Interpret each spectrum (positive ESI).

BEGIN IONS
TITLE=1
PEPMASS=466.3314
149.0128 4
149.0961 4 C10H13O+
155.0119 6 C3H8O5P+
294.3179 36 C20H40N+
295.3207 10
312.3244 10
423.3695 3
463.3008 3
464.3304 3
466.3321 100 precursor
END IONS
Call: Likely formula C23H48NO6P ([M+H]+, ion C23H49NO6P+). (p = 0.75). Eluted at 8.6 min.

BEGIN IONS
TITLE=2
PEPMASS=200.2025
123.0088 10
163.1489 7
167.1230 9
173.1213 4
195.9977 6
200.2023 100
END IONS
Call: Tentative composition C12H26NO+. Eluted at 8.6 min.

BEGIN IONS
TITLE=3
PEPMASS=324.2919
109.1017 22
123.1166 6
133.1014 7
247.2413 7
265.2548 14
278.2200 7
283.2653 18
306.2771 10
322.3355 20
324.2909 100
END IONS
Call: Tentative composition C20H38NO2+. Eluted at 8.6 min.

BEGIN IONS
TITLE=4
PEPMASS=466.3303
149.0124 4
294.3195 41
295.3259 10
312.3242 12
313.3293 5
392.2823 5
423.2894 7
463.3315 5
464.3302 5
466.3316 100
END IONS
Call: The ion is C23H49NO6P+. This scan alone may not settle the call. Eluted at 8.7 min.

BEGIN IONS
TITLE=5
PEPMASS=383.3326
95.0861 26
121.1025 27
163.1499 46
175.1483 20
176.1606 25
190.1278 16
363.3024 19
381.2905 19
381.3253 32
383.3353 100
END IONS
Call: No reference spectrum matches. No confident formula. Fragments with one fitting formula: 163.1499 C12H19+, 121.1025 C9H13+, 95.0861 C7H11+. Eluted at 8.7 min.

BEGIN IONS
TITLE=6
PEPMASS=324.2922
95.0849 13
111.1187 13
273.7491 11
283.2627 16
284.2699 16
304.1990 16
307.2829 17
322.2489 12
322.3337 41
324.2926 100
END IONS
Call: The ion is C20H38NO2+. This scan alone may not settle the call. Eluted at 8.7 min.

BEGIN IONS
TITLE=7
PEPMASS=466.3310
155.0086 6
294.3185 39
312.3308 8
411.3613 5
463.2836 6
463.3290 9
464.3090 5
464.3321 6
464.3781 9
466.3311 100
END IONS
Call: A weak lead: LPE O-18:1, C23H48NO6P, [M+H]+. Eluted at 8.7 min.

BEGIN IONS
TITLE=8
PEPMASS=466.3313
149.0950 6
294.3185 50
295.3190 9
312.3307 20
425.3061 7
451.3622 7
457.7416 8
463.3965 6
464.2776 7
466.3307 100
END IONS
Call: Tentative composition C23H49NO6P+. Eluted at 8.7 min.

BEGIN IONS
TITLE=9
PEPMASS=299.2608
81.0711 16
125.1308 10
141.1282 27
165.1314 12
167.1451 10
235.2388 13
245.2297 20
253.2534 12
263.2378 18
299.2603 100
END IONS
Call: Tentative composition C18H35O3+. Eluted at 8.7 min.

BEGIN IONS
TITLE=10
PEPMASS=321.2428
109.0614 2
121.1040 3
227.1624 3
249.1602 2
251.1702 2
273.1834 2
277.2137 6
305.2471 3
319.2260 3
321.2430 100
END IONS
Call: Tentative composition C20H33O3+. This scan alone may not settle the call. Eluted at 8.7 min.

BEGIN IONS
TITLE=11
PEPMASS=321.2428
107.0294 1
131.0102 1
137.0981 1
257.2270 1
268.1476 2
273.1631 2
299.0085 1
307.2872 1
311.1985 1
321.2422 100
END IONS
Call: Tentative composition C20H33O3+. This scan alone may not settle the call. Eluted at 8.7 min.

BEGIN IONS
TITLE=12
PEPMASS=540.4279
81.0676 3
123.1178 9 C9H15+
124.1199 3
283.2663 31 C18H35O2+
284.2647 5
340.3230 68 C21H42NO2+
341.3265 20
367.3517 3
537.2396 4
540.4261 100 precursor
END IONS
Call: Likely formula C31H57NO6 ([M+H]+, ion C31H58NO6+). Likely class: Fatty Acyls. (p = 0.78). Eluted at 8.7 min.
Candidates for C31H57NO6 [M+H]+, with the chance of each: CCCCCCCCCCCCCCCC(=O)OCCN1C(C)(C)CC(OC(=O)CCC(=O)O)CC1(C)C (in silico), p=23% | other, p=77%

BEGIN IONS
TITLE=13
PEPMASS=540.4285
123.1176 13 C9H15+
142.0253 4
283.2640 22 C18H35O2+
284.2632 5
340.3209 62 C21H42NO2+
341.3252 17
365.3120 4
366.3373 6 C23H44NO2+
537.2484 6
540.4262 100 precursor
END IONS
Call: Likely formula C31H57NO6 ([M+H]+, ion C31H58NO6+). Likely class: Fatty Acyls. (p = 0.77). Eluted at 8.8 min.
Candidates for C31H57NO6 [M+H]+, with the chance of each: CCCCCCCCCCCCCCCC(=O)OCCN1C(C)(C)CC(OC(=O)CCC(=O)O)CC1(C)C (in silico), p=23% | other, p=77%

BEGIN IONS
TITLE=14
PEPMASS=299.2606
81.0697 6 C6H9+
95.0879 10
97.1006 8 C7H13+
123.1199 8
141.1275 22 C9H17O+
151.1119 7 C10H15O+
245.2326 9
253.2551 8 C17H33O+
281.2471 15 C18H33O2+
299.2604 100 precursor
END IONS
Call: Likely formula C18H34O3 ([M+H]+, ion C18H35O3+). (p = 0.85). Eluted at 8.8 min.
Candidates for C18H34O3 [M+H]+, with the chance of each: 10-Oxooctadecanoic acid, CCCCCCCCC(=O)CCCCCCCCC(=O)O, p=26% | FA 18:1+1O, CCCCCCCCC1OC1CCCCCCCC(=O)O, p=5% | other, p=69%

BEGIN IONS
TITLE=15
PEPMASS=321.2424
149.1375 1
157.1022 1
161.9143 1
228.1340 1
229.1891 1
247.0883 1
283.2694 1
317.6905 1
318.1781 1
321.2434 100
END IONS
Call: The ion is C18H34NaO3+. This ion alone may not settle the call. Eluted at 8.8 min.

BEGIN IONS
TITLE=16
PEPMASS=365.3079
88.1133 12
123.0452 100 C7H7O2+
239.0981 10
291.2476 9
319.2278 9
347.2966 57 C23H39O2+
348.2966 13
350.3438 12
359.2072 10
363.2979 19
END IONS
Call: Likely formula C23H40O3 ([M+H]+, ion C23H41O3+). This scan alone may not settle the call. (p = 0.91). Eluted at 8.8 min.

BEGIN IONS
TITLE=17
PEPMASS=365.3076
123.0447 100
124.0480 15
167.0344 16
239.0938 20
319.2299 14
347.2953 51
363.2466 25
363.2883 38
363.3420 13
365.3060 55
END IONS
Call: Tentative composition C23H41O3+. Eluted at 8.8 min.

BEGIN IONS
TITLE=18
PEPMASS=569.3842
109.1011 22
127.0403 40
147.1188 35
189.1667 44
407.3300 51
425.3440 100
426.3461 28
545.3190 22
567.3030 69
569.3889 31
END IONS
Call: Tentative composition C35H53O6+. Eluted at 8.8 min.

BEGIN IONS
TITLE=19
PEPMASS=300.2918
83.0853 5 C6H11+
95.0860 4 C7H11+
97.1017 10 C7H13+
111.1178 6 C8H15+
141.1290 13 C9H17O+
253.2554 7 C17H33O+
263.2381 5
281.2496 8
283.2636 11 C18H35O2+
300.2920 100 precursor
END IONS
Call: Tentative composition C18H38NO2+. (p = 0.80). Eluted at 8.9 min.

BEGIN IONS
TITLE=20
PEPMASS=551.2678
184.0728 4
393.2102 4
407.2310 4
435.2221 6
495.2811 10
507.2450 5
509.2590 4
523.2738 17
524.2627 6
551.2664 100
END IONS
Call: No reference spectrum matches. No confident formula. Losses from the precursor: CO to 523.2738, C2H2O to 509.2590. Eluted at 8.9 min.

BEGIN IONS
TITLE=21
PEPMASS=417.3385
109.1011 7 C8H13+
118.0869 7
123.0440 17 C7H7O2+
137.0609 100 C8H9O2+
138.0638 9
177.0923 12 C11H13O2+
191.1086 13 C12H15O2+
399.3290 12 C27H43O2+
415.2768 9
417.3380 55 precursor
END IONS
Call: Tentative composition C27H45O3+. (p = 0.88). Eluted at 8.9 min.

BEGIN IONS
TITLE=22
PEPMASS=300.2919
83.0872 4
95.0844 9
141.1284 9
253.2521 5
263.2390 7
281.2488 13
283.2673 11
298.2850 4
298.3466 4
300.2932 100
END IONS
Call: Tentative composition C18H38NO2+. Eluted at 8.9 min.

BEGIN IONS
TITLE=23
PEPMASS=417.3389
123.1215 8
137.0596 100 C8H9O2+
165.1750 9
177.0940 10
293.3061 7
335.1992 7
370.7661 9
410.2831 7
415.2765 24
417.3384 65 precursor
END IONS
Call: Tentative composition C27H45O3+. (p = 0.63). Eluted at 8.9 min.
Candidates for C27H46O4 [M+H-H2O]+, with the chance of each: [16]-Gingerol, CCCCCCCCCCCCCCCC(O)CC(=O)CCc1ccc(O)c(OC)c1, p=20% | other, p=80%

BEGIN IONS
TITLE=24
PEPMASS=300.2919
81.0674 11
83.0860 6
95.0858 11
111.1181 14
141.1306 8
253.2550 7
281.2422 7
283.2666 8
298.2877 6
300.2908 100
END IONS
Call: Tentative composition C18H38NO2+. Eluted at 8.9 min.

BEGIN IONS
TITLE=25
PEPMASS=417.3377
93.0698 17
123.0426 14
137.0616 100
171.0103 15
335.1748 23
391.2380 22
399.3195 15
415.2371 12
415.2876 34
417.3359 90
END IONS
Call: Tentative composition C27H45O3+. Eluted at 8.9 min.

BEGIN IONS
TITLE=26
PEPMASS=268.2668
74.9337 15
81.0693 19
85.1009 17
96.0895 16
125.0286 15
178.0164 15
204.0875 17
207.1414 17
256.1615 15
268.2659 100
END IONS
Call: Tentative composition C17H34NO+. This scan alone may not settle the call. Some main peaks are unassigned, so the spectrum may be mixed. Eluted at 9.0 min.

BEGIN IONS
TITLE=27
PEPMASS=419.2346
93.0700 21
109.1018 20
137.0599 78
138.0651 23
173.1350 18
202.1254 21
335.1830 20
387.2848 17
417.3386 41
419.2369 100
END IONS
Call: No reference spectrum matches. No confident formula. Fragments with one fitting formula: 109.1018 C8H13+. Eluted at 9.0 min.

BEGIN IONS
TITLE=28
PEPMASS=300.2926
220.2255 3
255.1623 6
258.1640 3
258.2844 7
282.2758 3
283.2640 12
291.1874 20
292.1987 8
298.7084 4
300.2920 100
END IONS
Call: The ion is C18H38NO2+. This scan alone may not settle the call. Eluted at 9.0 min.

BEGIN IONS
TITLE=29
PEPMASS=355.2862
95.0846 19 C7H11+
121.1023 20 C9H13+
123.1191 19
133.1006 22 C10H13+
151.1514 22
175.1504 18 C13H19+
245.2303 95
263.2389 100 C18H31O+
264.2388 24
337.2781 54 C21H37O3+
END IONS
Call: Probably MG 18:2, C21H38O4, as [M+H]+. (p = 0.90). Eluted at 9.0 min.

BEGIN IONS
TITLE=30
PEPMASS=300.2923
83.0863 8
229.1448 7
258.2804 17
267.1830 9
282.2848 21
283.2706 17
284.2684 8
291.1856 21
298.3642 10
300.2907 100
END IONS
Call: Tentative composition C18H38NO2+. Eluted at 9.0 min.

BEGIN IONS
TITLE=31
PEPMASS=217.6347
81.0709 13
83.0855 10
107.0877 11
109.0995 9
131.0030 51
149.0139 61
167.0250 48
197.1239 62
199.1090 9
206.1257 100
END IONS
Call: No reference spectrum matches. No confident formula. Eluted at 9.0 min.

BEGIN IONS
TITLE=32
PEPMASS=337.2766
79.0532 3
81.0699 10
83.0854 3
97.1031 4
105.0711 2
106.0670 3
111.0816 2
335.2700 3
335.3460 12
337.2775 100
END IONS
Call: Tentative composition C21H37O3+. Eluted at 9.0 min.

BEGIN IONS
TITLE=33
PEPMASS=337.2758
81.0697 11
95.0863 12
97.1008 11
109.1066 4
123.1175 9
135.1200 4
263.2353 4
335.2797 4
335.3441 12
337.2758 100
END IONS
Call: Tentative composition C21H37O3+. Eluted at 9.0 min.

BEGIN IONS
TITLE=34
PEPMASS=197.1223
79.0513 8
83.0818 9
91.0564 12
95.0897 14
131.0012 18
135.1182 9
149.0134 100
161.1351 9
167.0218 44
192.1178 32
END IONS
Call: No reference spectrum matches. No confident formula. Eluted at 9.1 min.

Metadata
Organism: Mus musculus
MS platform: maXis
Preparation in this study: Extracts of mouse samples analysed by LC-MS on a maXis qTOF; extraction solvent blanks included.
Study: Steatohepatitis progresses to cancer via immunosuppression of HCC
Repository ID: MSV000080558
